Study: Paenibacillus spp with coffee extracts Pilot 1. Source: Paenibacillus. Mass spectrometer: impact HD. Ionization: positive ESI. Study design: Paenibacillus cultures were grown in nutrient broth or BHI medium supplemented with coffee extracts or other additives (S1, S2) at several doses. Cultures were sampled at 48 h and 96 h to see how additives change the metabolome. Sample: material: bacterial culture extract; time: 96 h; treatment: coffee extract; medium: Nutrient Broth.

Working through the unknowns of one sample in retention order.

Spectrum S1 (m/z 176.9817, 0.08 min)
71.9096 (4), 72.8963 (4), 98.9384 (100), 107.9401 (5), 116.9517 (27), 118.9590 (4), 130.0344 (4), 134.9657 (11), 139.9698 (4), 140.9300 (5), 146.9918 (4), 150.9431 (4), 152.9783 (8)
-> Reads as inorganic or metal-containing ion. (p = 0.80)

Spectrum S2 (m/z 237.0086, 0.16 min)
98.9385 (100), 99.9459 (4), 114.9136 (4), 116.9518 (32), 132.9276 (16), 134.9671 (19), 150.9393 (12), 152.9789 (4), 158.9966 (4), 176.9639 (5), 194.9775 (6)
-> Reads as inorganic or metal-containing ion. (p = 0.80)

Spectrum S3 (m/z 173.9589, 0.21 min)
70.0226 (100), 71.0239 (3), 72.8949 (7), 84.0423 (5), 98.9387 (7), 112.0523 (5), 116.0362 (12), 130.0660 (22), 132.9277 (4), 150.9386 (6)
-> Reads as inorganic or metal-containing ion. A better scan would help confirm this. (p = 0.57)

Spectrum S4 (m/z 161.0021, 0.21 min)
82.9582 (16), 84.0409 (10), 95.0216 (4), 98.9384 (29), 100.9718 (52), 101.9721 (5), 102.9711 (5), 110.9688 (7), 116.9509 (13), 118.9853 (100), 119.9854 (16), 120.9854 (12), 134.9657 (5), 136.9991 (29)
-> Reads as inorganic or metal-containing ion. (p = 0.80)

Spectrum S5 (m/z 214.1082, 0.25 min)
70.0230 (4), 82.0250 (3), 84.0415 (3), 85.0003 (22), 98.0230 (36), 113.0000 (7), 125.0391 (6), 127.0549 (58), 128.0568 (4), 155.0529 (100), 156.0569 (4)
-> Low-mass fragments fit 98.0230 C4H4NO2+. No formula scored well. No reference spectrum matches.

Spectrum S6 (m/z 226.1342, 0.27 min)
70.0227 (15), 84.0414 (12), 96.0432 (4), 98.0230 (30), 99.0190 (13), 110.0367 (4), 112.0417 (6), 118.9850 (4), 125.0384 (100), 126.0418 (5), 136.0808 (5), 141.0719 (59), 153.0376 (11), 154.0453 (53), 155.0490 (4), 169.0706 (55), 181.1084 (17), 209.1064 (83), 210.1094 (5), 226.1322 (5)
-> Neutral losses: NH3 to 209.1064. No formula scored well. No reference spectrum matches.

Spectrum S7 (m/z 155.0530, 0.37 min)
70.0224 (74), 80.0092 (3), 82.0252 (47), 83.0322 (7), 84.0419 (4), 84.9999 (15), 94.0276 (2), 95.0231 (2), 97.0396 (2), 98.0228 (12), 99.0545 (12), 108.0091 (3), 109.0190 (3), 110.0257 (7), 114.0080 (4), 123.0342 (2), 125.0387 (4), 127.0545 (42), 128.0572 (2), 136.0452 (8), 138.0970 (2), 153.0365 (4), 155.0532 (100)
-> No formula scored well. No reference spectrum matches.

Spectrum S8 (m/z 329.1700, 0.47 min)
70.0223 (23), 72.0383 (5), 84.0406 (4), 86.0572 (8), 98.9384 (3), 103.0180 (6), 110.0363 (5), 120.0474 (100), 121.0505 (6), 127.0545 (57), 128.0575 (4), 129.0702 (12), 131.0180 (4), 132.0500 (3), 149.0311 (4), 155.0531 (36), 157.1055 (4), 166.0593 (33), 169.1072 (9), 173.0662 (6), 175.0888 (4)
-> Low-mass fragments fit 127.0545 C10H7+. No formula scored well. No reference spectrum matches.

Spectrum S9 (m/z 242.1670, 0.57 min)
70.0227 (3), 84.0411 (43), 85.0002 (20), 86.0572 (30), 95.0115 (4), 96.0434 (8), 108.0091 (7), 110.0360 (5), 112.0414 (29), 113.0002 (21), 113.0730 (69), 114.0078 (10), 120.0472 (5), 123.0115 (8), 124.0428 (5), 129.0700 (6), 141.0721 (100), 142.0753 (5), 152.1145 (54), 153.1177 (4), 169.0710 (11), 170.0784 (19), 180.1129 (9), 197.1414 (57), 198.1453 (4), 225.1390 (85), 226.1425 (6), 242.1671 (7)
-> Neutral losses: NH3 to 225.1390. No formula scored well. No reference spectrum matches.

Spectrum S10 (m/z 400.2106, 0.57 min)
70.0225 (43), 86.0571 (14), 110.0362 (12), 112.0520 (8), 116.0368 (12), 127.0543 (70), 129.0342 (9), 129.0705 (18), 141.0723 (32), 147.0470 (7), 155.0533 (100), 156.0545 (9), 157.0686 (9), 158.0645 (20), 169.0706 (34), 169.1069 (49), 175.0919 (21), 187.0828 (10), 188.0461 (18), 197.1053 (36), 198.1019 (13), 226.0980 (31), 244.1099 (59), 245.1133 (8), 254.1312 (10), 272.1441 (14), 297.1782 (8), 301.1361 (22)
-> Low-mass fragments fit 127.0543 C10H7+. No formula scored well. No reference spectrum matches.

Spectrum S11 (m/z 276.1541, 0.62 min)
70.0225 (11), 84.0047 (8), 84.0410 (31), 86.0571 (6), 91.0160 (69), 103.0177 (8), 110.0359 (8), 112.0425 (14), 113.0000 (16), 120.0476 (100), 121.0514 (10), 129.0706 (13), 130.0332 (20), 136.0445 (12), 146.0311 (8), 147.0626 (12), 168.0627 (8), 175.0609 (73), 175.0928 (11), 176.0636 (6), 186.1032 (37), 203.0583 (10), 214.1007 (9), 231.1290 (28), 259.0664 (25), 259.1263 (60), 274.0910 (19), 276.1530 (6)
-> Neutral losses: NH3 to 259.1263. No formula scored well. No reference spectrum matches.

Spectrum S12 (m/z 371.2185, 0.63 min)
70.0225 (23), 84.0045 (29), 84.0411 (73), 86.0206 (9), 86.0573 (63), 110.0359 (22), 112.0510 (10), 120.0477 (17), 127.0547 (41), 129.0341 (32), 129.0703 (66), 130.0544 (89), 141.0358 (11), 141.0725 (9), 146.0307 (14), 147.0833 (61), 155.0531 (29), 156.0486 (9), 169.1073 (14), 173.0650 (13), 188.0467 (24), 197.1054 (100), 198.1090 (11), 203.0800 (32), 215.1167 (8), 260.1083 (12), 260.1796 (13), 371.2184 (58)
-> Low-mass fragments fit 127.0547 C10H7+. No formula scored well. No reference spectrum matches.

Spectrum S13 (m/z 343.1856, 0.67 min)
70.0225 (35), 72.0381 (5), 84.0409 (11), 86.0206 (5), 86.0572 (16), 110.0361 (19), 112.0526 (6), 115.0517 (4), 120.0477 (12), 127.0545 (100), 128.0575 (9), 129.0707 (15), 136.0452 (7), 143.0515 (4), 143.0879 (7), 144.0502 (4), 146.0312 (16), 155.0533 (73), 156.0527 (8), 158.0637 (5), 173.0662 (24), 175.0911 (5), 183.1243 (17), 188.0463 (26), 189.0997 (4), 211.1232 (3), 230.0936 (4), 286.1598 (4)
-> Low-mass fragments fit 127.0545 C10H7+. No formula scored well. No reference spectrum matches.

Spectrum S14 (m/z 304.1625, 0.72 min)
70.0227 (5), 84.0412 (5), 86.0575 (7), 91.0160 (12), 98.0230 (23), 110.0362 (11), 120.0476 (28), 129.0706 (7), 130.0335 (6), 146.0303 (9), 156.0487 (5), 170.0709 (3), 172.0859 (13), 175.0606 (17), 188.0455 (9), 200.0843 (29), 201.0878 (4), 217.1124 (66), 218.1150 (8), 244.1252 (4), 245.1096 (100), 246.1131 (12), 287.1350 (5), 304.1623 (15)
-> Low-mass fragments fit 98.0230 C4H4NO2+. No formula scored well. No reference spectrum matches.

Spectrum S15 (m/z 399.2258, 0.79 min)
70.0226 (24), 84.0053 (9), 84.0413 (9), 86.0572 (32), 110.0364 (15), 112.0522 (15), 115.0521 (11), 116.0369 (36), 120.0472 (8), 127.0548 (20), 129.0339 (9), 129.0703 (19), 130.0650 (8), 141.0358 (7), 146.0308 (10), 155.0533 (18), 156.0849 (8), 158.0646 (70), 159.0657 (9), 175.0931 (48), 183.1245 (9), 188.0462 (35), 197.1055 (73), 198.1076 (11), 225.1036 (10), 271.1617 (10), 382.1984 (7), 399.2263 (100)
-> Neutral losses: NH3 to 382.1984. Low-mass fragments fit 130.0650 C9H8N+, 127.0548 C10H7+. No formula scored well. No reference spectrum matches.

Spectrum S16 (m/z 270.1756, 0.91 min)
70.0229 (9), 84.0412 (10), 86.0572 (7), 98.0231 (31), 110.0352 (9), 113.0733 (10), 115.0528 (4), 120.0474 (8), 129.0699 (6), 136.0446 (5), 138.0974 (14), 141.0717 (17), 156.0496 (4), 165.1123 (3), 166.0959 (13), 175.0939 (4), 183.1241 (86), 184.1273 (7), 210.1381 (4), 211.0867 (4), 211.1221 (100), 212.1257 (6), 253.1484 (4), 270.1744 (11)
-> No formula scored well. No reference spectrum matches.

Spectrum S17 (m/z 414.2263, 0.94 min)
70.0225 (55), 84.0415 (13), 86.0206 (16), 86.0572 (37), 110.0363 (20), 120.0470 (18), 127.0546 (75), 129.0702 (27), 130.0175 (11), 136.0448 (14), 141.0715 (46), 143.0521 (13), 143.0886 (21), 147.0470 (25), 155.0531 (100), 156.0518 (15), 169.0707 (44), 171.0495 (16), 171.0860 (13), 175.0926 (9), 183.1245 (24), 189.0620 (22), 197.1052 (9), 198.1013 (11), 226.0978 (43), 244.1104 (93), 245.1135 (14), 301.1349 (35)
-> Low-mass fragments fit 127.0546 C10H7+. No formula scored well. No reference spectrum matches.

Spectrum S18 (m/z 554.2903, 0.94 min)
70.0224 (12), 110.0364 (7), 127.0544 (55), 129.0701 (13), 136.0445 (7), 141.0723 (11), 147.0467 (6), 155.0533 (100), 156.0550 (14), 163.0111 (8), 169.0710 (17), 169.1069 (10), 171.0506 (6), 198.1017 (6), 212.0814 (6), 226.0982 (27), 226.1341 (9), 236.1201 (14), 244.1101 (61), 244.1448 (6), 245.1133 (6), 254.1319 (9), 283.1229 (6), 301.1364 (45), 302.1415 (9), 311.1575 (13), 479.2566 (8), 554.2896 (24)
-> Low-mass fragments fit 127.0544 C10H7+. No formula scored well. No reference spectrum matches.

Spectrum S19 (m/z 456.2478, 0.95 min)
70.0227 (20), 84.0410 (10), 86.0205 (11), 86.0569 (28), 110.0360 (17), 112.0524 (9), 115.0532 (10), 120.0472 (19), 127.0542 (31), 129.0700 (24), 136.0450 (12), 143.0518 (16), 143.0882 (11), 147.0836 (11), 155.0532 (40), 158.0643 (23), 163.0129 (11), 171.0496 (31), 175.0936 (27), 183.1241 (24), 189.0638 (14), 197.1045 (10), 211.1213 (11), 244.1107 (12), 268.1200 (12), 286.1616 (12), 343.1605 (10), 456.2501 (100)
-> Low-mass fragments fit 127.0542 C10H7+. No formula scored well. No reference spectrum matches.
